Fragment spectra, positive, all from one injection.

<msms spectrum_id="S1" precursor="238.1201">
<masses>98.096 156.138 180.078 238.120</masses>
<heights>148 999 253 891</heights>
<label>"C6H12N+" "C9H18NO+" "C8H15KNO+" "C11H21KNO2+ (precursor)"</label>
</msms>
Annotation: Tentative composition C11H21KNO2+. This ion alone may not settle the call. Confidence 0.88. Elutes at 4.8 min.

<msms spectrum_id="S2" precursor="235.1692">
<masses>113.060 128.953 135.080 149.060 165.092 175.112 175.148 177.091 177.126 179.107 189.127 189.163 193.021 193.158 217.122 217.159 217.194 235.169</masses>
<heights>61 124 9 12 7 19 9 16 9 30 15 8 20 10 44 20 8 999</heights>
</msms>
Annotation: Tentative composition C15H23O2+. Elutes at 6.3 min.

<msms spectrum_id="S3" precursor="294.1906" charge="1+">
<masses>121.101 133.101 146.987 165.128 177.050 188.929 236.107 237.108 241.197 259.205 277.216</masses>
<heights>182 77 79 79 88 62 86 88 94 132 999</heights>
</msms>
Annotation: Tentative composition C13H28NO6+. This ion alone may not settle the call. Elutes at 4.2 min.

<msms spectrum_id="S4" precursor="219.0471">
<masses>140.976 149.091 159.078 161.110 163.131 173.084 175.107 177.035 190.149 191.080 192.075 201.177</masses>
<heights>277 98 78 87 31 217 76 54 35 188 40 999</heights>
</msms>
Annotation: Ion formula C12H11O2S+; adduct and structure open. A better scan would help confirm this. Much of the strong signal is not assigned to this ion. Elutes at 6.0 min.

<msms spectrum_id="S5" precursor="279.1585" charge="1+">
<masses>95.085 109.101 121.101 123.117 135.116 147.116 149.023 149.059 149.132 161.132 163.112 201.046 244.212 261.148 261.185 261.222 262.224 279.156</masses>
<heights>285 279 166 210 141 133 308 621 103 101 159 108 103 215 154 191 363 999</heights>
<label>"C7H11+" "C8H13+" "C9H13+" "C9H15+" "C10H15+" "C11H15+" "C8H5O3+" "C9H9O2+" "C11H17+" "C12H17+" "C11H15O+" "" "" "C16H21O3+" "" "" "" "C16H23O4+ (precursor)"</label>
</msms>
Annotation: Ion C16H23O4+, likely [M+H]+ of C16H22O4; structure open. Confidence 0.82. Elutes at 6.1 min.
Structure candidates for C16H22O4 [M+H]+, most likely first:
- 7% CCCCCCC(=O)OC(Cc1ccccc1)C(=O)O (in silico)
- 3% Dibutyl phthalate, CCCCOC(=O)c1ccccc1C(=O)OCCCC
- 90% other

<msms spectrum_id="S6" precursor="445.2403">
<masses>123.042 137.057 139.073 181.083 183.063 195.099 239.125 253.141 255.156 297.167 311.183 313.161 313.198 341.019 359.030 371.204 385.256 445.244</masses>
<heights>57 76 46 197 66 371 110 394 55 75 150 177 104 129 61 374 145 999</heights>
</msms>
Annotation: Tentative formulas, best first: C20H38NaO9+ (86% of fragment height). Neutral losses: C5H8O4 to 313.198. Elutes at 4.6 min.

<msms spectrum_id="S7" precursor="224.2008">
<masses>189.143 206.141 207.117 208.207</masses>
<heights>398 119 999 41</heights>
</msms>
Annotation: Ion formula C14H26NO+; adduct and structure open. A better scan would help confirm this. Much of the strong signal is not assigned to this ion. Elutes at 6.3 min.

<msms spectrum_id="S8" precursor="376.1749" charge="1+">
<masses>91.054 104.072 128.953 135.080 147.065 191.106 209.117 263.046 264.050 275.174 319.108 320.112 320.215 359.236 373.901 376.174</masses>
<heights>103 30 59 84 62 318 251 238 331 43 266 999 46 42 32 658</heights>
<label>"C7H7+" "" "" "C9H11O+" "C6H11O4+" "C12H15O2+" "C12H17O3+" "" "C12H10NO6+" "" "" "C16H18NO6+" "" "" "" "C20H26NO6+ (precursor)"</label>
</msms>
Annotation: Tentative composition C20H26NO6+. A better scan would help confirm this. Confidence 0.80. Elutes at 5.9 min.

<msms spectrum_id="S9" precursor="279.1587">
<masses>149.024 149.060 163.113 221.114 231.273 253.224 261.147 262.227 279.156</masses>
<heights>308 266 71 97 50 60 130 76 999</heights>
<label>"C8H5O3+" "C9H9O2+" "" "" "" "" "C16H21O3+" "" "C16H23O4+ (precursor)"</label>
</msms>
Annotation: Ion C16H23O4+, likely [M+H]+ of C16H22O4; structure open. Class: Benzene and substituted derivatives. Confidence 0.70. Elutes at 5.0 min.
Structure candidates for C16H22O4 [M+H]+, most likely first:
- 12% Octyl hydrogen phthalate, CCCCCCCCOC(=O)c1ccccc1C(=O)O
- 4% Diisobutyl phthalate, CC(C)COC(=O)c1ccccc1C(=O)OCC(C)C
- 84% other

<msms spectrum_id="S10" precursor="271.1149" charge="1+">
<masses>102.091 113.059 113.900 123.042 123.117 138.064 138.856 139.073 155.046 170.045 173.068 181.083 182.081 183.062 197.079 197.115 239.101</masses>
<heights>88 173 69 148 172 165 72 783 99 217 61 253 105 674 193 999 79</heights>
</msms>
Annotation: Neutral losses: C2H2O3 to 197.115, C5H8O4 to 139.073. Low-mass fragments fit 113.059 C6H9O2+. Elutes at 4.3 min.

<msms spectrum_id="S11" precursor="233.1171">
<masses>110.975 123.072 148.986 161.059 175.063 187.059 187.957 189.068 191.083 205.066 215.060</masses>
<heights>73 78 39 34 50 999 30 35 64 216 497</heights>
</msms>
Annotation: Ion formula C14H17O3+; adduct and structure open. A better scan would help confirm this. Much of the strong signal is not assigned to this ion. Elutes at 5.5 min.

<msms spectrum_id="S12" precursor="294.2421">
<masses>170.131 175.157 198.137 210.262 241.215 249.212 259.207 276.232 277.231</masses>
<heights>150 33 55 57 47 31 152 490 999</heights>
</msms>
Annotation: Ion formula C18H32NO2+; adduct and structure open. A better scan would help confirm this. Much of the strong signal is not assigned to this ion. Elutes at 6.1 min.

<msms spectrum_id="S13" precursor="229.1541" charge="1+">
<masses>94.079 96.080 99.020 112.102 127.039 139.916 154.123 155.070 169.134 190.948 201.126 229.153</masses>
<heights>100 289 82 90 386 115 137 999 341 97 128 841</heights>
<label>"" "C6H10N+" "" "" "C6H7O3+" "" "C9H16NO+" "C8H11O3+" "C9H17N2O+" "" "" "C11H21N2O3+ (precursor)"</label>
</msms>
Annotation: Ion formula C11H21N2O3+; adduct and structure open. A better scan would help confirm this. Confidence 0.91. Elutes at 5.1 min.

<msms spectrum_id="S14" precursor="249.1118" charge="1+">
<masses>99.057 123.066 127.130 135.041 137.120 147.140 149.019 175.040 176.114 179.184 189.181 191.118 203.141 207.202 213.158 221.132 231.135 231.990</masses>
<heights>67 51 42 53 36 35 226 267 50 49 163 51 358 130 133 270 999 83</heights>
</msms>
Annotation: Ion formula C14H17O4+; adduct and structure open. A better scan would help confirm this. Much of the strong signal is not assigned to this ion. Elutes at 6.6 min.

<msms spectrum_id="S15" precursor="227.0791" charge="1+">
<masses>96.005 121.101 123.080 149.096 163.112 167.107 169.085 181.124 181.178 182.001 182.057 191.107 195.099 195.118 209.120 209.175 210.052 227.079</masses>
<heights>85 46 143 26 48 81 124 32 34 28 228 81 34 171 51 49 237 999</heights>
<label>"C2H3NNaO2+" "" "C8H11O+" "" "" "" "C10H12NNa+•" "" "" "" "C10H9NNaO+" "" "" "" "" "" "C11H9NNaO2+" "C11H12N2NaO2+ (precursor)"</label>
</msms>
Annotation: [M+Na]+ of C11H12N2O2; a weak lead is Tryptophan, NC(Cc1c[nH]c2ccccc12)C(=O)O or something close to it. Class: Indoles and derivatives. Confidence 0.58. Elutes at 3.9 min.
Structure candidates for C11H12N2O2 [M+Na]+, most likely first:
- 42% Tryptophan, NC(Cc1c[nH]c2ccccc12)C(=O)O
- 4% Isotryptophan, NC(Cc1cc2ccccc2[nH]1)C(=O)O
- 54% other

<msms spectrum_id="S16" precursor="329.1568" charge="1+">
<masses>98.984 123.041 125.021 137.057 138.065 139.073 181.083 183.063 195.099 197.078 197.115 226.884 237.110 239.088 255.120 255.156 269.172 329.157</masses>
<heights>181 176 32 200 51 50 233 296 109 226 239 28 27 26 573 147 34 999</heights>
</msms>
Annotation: Neutral losses: C2H2O3 to 255.156, C5H8O4 to 197.115. Elutes at 4.4 min.

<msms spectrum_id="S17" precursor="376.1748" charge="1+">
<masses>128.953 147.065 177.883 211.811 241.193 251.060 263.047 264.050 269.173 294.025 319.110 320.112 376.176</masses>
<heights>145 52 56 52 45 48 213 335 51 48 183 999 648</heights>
<label>"" "C6H11O4+" "" "" "" "" "" "C12H10NO6+" "" "" "" "C16H18NO6+" "C20H26NO6+ (precursor)"</label>
</msms>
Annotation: Tentative composition C20H26NO6+. A better scan would help confirm this. Confidence 0.80. Elutes at 4.9 min.

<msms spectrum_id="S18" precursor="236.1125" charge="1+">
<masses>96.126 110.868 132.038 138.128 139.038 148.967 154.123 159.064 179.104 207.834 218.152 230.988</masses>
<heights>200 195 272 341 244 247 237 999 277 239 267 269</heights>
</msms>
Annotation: Tentative composition C9H18NO6+. A better scan would help confirm this. Elutes at 4.5 min.

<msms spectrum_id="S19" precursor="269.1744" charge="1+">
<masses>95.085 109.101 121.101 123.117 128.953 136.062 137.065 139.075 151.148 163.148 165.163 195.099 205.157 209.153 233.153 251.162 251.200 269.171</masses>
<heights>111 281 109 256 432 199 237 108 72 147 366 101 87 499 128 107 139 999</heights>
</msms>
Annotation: Neutral losses: 2 H2O to 233.153, C2H4O2 to 209.153, C6H10O4 to 123.117. Low-mass fragments fit 165.163 C12H21+, 163.148 C12H19+, 151.148 C11H19+, 123.117 C9H15+, 121.101 C9H13+, 109.101 C8H13+. Elutes at 4.9 min.

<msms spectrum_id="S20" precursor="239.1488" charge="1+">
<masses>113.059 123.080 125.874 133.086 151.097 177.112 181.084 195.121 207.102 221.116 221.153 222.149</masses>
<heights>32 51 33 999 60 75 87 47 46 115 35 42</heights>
<label>"" "C8H11O+" "" "C6H13O3+ from *CCOCCOCCO" "C6H15O4+ from *OCCOCCOCCO" "C8H17O4+ from *CCOCCOCCOCCO" "" "" "" "" "" ""</label>
</msms>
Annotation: [M+H]+ of C10H22O6, probably pentaethylene glycol, OCCOCCOCCOCCOCCO. Class: Organooxygen compounds. Confidence 0.76. Elutes at 3.9 min.
Structure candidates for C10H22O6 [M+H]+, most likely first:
- 76% pentaethylene glycol, OCCOCCOCCOCCOCCO
- 24% other

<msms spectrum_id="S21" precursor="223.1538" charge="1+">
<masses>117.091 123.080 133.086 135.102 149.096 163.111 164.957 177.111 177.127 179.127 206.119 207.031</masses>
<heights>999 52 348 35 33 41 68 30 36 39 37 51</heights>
<label>"C6H13O2+" "C8H11O+" "C6H13O3+" "" "" "" "" "" "" "" "" ""</label>
</msms>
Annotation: Tentatively 3,6,9,12-Tetraoxatetradecan-1-ol, CCOCCOCCOCCOCCO (C10H22O5, [M+H]+). Class: Organooxygen compounds. Confidence 0.68. Elutes at 3.8 min.
Structure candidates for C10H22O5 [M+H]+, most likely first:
- 68% 3,6,9,12-Tetraoxatetradecan-1-ol, CCOCCOCCOCCOCCO
- 32% other

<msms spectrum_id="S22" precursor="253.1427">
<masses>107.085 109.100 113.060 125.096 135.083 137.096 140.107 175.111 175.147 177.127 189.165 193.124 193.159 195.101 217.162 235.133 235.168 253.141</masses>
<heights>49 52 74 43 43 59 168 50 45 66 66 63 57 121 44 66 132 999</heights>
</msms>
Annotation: Neutral losses: H2O to 235.133, C6H10O4 to 107.085. Low-mass fragments fit 137.096 C9H13O+, 125.096 C8H13O+, 113.060 C6H9O2+, 107.085 C8H11+. Elutes at 5.4 min.

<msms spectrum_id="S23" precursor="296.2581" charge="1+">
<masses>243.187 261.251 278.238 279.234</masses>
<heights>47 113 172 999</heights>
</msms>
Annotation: Ion formula C18H34NO2+; adduct and structure open. A better scan would help confirm this. Elutes at 6.8 min.

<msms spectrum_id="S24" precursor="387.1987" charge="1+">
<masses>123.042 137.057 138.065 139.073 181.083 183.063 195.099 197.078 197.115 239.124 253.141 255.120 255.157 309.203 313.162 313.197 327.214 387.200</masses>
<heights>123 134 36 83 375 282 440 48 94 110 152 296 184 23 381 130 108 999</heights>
<label>"C5H8NaO2+" "C6H10NaO2+" "" "C6H12NaO2+" "C8H14NaO3+" "C7H12NaO4+" "C9H16NaO3+" "C8H14NaO4+" "C9H18NaO3+" "C11H20NaO4+" "C12H22NaO4+" "C11H20NaO5+" "C12H24NaO4+" "C16H30NaO4+" "C14H26NaO6+" "" "" "C17H32NaO8+ (precursor)"</label>
</msms>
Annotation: Ion C17H32NaO8+, likely [M+Na]+ of C17H32O8; structure open. Confidence 0.84. Elutes at 4.4 min.

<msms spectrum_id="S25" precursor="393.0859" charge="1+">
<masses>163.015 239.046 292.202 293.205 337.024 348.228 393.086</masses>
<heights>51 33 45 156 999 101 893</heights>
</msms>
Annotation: Neutral losses: C4H8 to 337.024. Elutes at 6.5 min.

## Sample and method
Species: Homo sapiens
Acquired on: LTQ Orbitrap Velos
Study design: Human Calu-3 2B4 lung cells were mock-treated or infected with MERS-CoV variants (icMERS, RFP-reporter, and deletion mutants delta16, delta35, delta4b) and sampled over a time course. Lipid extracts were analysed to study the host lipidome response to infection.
Method: lipidomics, positive mode
Treatment: MERS-CoV delta35 mutant infection
Material: Calu-3 2B4 cells
Time: 3 hours
Data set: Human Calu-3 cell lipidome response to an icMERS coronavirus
